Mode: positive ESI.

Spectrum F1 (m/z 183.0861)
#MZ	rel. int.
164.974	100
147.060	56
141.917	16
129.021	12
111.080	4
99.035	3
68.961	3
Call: Best ion formula, uncertain: C6H15O6+. Much of the strong signal is not assigned to this ion. Elutes at 26.0 min. CE 35.

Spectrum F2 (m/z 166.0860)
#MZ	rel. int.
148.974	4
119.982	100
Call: Best ion formula, uncertain: C9H12NO2+. This scan alone may not settle the call. Much of the strong signal is not assigned to this ion. Elutes at 28.4 min. CE 35.

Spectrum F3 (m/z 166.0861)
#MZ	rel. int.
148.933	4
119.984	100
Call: Best ion formula, uncertain: C9H12NO2+. This scan alone may not settle the call. Much of the strong signal is not assigned to this ion. Elutes at 28.4 min. CE 35.

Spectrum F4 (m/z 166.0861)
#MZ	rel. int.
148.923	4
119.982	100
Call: The ion is C9H12NO2+. This scan alone may not settle the call. Much of the strong signal is not assigned to this ion. Elutes at 28.5 min. CE 35.

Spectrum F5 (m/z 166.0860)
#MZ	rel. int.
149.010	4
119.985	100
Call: The ion is C9H12NO2+. This scan alone may not settle the call. Much of the strong signal is not assigned to this ion. Elutes at 28.9 min. CE 35.

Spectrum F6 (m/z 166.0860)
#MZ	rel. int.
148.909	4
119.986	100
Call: Best ion formula, uncertain: C9H12NO2+. This scan alone may not settle the call. Much of the strong signal is not assigned to this ion. Elutes at 29.0 min. CE 35.

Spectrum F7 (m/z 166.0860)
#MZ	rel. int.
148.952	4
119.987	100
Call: Best ion formula, uncertain: C9H12NO2+. This scan alone may not settle the call. Much of the strong signal is not assigned to this ion. Elutes at 29.1 min. CE 35.

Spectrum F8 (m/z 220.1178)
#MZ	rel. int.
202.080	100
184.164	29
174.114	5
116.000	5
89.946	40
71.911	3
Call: Best ion formula, uncertain: C9H18NO5+. This scan alone may not settle the call. Much of the strong signal is not assigned to this ion. Elutes at 29.8 min. CE 35.

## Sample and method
Listed for the study as a whole: Petroselinum crispum, blank sample
Instrument: LTQ-FT (Thermo Fisher Scientific)
Sample metadata: organism: Petroselinum crispum; tissue: shoot; cultivar: Paramount; treatment: cultivation shelf grown
Title: LC-MS analysis of parsley
Repository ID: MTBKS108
